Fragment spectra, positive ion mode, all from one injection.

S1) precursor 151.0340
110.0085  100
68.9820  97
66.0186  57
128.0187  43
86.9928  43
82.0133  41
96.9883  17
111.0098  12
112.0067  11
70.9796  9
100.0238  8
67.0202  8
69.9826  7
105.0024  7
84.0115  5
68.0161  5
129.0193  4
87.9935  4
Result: Likely magnesium adduct ion: MgC5H7N2O2+. RT = 0.4 min

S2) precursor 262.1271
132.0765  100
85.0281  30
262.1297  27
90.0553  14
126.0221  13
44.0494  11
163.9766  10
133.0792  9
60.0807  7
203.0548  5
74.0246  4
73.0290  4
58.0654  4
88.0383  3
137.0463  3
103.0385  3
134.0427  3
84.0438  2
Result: Ion formula probably C11H20NO6+. Much of the strong signal is not assigned to this ion. RT = 0.7 min

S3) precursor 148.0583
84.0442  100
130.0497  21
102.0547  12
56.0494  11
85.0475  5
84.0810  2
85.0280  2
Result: Neutral losses: H2O to 130.0497, CH2O2 to 102.0547, CH2O2 + H2O to 84.0442. Low-mass fragments fit 130.0497 C5H8NO3+, 102.0547 C4H8NO2+, 84.0442 C4H6NO+. RT = 0.8 min

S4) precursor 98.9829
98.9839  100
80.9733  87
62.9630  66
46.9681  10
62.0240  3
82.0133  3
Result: Neutral losses: H2O to 80.9733, 2 H2O to 62.9630. RT = 0.8 min

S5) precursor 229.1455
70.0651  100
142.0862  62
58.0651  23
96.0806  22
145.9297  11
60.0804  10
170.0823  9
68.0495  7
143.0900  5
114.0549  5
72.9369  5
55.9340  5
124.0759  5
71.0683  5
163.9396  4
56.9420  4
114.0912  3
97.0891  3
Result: Low-mass fragments fit 96.0806 C6H10N+, 70.0651 C4H8N+, 68.0495 C4H6N+, 60.0804 C3H10N+, 58.0651 C3H8N+. RT = 1.2 min

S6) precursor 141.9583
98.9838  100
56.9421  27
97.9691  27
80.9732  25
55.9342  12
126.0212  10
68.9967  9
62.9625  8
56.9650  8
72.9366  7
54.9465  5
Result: Reads as inorganic or metal-containing ion. RT = 1.3 min

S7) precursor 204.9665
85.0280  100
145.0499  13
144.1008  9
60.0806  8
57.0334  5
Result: Unknown. RT = 1.4 min

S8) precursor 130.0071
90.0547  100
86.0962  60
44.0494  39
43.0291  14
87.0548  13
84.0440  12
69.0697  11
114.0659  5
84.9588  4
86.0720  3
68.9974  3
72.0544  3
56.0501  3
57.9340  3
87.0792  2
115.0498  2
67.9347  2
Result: No confident match or formula. RT = 1.4 min

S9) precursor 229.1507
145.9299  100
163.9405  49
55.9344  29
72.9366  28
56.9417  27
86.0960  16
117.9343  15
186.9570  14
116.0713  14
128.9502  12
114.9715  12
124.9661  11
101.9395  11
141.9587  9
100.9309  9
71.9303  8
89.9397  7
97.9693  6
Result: Reads as inorganic or metal-containing ion. RT = 3.3 min

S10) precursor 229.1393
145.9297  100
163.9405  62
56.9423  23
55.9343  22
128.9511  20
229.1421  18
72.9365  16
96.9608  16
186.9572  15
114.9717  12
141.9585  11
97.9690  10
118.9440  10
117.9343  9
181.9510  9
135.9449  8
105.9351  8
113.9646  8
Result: Reads as inorganic or metal-containing ion. RT = 4.8 min

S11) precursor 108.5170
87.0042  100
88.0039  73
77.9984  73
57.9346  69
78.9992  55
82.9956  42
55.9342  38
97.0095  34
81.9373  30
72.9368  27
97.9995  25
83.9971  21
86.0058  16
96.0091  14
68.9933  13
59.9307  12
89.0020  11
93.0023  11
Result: Reads as inorganic or metal-containing ion. A better scan would help confirm this. RT = 5.6 min

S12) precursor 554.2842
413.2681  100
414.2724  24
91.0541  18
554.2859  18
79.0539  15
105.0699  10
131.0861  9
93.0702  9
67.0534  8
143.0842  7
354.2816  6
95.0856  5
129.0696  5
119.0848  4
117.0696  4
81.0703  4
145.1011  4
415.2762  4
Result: Neutral losses: C2H8NO4P to 413.2681. Low-mass fragments fit 105.0699 C8H9+, 93.0702 C7H9+, 91.0541 C7H7+, 79.0539 C6H7+. RT = 8.5 min

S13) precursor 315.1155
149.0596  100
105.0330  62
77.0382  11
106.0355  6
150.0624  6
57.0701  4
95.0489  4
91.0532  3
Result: Tentative formulas, best first: C13H19N2O7+, score 0.30. Low-mass fragments fit 77.0382 C6H5+. RT = 9.2 min

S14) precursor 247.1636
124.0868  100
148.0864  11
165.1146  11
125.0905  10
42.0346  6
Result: Ion formula probably C12H19N6+. RT = 10.2 min.
Peak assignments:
  42.0346: C2H4N+
  124.0868: C6H10N3+
  148.0864: C8H10N3+ (loss of C4H9N3)

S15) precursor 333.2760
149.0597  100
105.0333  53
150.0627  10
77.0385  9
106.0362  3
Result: Tentative formulas, best first: C22H37O2+, score 0.81. The first would be C22H36O2 as [M+H]+. Assuming C22H37O2+: fragments: 149.0597 C9H9O2+, 105.0333 C7H5O+, 77.0385 C6H5+. RT = 10.6 min

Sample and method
Species: Mus musculus
Mass spectrometer: impact II
Method: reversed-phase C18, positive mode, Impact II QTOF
Project: Analysis of dietary 13C6 isotope tracing through untargeted metabolomics - Reversephasepositive part
